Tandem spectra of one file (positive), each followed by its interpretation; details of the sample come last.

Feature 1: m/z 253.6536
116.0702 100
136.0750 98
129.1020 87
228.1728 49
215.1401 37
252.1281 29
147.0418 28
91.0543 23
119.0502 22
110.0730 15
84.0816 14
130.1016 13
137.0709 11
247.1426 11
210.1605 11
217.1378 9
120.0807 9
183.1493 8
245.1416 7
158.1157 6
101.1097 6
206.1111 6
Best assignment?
No formula scored well. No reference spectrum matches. RT 126 s.

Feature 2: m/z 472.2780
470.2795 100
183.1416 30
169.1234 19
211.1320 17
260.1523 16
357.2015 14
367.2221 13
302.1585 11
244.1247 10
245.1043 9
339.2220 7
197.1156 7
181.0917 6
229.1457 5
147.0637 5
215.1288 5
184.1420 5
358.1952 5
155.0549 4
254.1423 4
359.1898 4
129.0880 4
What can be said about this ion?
Ion formula C21H38N5O7+; adduct and structure open. This scan alone may not settle the call. RT 133 s.

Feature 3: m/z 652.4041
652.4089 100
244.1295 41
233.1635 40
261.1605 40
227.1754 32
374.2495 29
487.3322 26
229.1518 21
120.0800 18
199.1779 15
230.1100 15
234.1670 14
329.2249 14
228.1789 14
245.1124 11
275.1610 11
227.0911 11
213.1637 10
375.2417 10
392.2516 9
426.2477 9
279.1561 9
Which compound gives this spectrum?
Tentative composition C36H54N5O6+. Confidence 0.65. RT 252 s.
Fragment ions: 120.0800 C8H10N+ | 213.1637 C16H21+ | 227.1754 C12H23N2O2+ | 229.1518 C11H21N2O3+ | 233.1635 C14H21N2O+ | 244.1295 C10H18N3O4+ | 245.1124 C10H17N2O5+ | 426.2477 C23H32N5O3+ | 652.4089 precursor
Possible structures for C36H53N5O6 [M+H]+ (probability): CCC(C)C(NC(=O)C(CC(C)C)NC(=O)C(Cc1ccccc1)NC(=O)C(CC(C)C)NC(=O)C(N)Cc1ccccc1)C(=O)O: 0.20 | CC(C)CC(NC(=O)C(Cc1ccccc1)NC(=O)C(CC(C)C)NC(=O)C(CC(C)C)NC(=O)C(N)Cc1ccccc1)C(=O)O: 0.18 | not listed: 0.62

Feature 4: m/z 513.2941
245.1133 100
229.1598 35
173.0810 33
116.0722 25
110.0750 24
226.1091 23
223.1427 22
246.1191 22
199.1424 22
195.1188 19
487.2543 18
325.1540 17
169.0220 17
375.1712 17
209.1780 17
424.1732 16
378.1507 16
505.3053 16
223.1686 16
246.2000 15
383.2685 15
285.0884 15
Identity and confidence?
Low-mass fragments fit 116.0722 C5H10NO2+. No formula scored well. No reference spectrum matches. RT 252 s.

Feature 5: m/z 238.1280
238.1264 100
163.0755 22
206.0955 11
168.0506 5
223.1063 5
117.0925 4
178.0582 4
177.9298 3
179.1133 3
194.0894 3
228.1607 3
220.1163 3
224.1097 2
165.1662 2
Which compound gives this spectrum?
Precursor loses H2O to 220.1163. Low-mass fragments fit 117.0925 C6H13O2+. No formula scored well. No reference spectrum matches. RT 259 s.

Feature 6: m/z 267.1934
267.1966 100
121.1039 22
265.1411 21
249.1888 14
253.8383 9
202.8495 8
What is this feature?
Tentative composition C16H27O3+. This ion alone may not settle the call. RT 316 s.

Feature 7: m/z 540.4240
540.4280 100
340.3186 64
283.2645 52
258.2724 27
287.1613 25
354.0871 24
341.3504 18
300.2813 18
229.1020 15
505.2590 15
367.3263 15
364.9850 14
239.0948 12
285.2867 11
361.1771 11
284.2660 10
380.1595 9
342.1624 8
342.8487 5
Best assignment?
Tentative composition C31H58NO6+. RT 410 s.

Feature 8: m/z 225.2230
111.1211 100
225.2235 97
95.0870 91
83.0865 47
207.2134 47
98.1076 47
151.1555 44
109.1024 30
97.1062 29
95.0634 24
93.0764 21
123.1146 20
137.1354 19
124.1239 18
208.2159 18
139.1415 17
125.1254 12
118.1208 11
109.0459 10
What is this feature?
Ion formula C15H29O+; adduct and structure open. This scan alone may not settle the call. RT 435 s.

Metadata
Organism or sample type: Staphylococcus haemolyticus
Acquired on: maXis
Sample metadata: setting: healthy human skin isolate; extract: methanol; medium: Tryptic Soy Broth; material: bacterial culture supernatant extract
Project: Staphylococcus healthy skin isolates
